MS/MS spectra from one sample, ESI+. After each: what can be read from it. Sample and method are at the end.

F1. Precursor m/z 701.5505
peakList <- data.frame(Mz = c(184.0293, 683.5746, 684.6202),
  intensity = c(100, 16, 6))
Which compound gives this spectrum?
Tentative formulas, best first: C40H78O7P+, score 0.12. Eluted at 48.9 min.

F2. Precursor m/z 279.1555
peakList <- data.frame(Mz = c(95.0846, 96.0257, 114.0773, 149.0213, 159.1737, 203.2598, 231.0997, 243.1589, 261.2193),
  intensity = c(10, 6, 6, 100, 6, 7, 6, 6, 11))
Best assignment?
Small ions: 159.1737 C10H23O+, 95.0846 C7H11+. Eluted at 33.4 min.

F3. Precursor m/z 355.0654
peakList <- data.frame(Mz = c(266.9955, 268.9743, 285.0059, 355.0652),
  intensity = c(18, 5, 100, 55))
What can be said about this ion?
Reads as siloxane background ion. Eluted at 38.2 min.

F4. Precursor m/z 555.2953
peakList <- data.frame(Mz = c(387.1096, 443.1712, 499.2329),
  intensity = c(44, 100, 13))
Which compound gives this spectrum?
Neutral losses: C4H8 to 499.2329. Tentative formulas, best first: C32H43O8+, score 0.75. Under C32H43O8+: assigned ions: 499.2329 C28H35O8+, 443.1712 C24H27O8+, 387.1096 C20H19O8+. Eluted at 39.1 min.

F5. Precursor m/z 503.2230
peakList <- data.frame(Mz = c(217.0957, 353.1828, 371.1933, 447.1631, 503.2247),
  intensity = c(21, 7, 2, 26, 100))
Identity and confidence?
Tentative formulas, best first: C22H35N2O11+, score 0.21. Eluted at 12.9 min.

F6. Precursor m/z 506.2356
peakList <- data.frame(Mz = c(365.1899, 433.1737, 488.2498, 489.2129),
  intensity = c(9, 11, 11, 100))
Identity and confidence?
Not annotated. Eluted at 21.0 min.

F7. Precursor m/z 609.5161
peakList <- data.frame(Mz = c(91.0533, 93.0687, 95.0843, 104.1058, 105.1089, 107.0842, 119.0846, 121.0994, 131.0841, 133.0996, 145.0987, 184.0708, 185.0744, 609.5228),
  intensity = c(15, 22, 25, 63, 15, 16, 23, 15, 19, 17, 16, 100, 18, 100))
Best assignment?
Not annotated. Eluted at 47.3 min.

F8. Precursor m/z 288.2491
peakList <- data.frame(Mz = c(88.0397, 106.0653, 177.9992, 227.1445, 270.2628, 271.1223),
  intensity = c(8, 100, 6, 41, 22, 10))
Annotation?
Small ions: 88.0397 C3H6NO2+. Eluted at 12.6 min.

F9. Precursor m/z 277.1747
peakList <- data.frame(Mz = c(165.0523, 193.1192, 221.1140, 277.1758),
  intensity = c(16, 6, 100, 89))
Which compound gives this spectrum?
Tentative formulas, best first: C12H25N2O5+, score 0.14. Eluted at 11.0 min.

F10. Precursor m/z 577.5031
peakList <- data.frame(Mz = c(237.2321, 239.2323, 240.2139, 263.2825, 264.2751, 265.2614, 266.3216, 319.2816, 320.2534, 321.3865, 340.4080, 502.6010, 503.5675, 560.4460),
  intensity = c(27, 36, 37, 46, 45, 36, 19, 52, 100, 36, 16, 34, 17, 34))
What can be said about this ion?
No confident match or formula. Eluted at 45.3 min.

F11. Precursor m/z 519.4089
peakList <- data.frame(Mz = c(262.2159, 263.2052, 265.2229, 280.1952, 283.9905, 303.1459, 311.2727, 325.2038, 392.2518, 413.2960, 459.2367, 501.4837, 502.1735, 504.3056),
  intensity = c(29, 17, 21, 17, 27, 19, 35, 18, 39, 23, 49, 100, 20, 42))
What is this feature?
No annotation. Eluted at 49.2 min.

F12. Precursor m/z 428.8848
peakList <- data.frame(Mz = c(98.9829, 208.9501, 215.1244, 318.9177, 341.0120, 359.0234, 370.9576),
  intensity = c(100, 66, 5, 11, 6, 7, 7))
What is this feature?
Reads as inorganic or metal-containing ion. Eluted at 10.8 min.

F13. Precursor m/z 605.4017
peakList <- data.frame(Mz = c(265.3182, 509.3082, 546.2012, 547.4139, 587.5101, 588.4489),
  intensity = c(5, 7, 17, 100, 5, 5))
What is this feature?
Tentative formulas, best first: C39H57O3S+, score 0.17. Eluted at 16.3 min.

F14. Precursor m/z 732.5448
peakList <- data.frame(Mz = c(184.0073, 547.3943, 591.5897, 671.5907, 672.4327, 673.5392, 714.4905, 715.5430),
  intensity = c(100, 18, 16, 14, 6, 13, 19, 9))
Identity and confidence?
Tentative formulas, best first: C40H80NO6P2+, score 0.22. Eluted at 41.7 min.

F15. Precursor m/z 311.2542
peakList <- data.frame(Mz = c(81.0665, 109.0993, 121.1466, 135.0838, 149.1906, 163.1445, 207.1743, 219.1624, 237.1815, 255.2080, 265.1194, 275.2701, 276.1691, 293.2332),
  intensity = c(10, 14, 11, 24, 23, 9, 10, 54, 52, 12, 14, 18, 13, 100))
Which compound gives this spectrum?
No confident match or formula. Eluted at 42.0 min.

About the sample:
Species: Homo sapiens
Acquired on: LTQ Orbitrap Velos
Time: 24 h
Treatment: mock infection
Extract: MPLEx chloroform/methanol, organic phase (lipids)
Strain: Calu-3
Method: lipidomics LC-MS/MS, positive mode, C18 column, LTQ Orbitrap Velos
Material: cultured lung cells, lipid extract
Study: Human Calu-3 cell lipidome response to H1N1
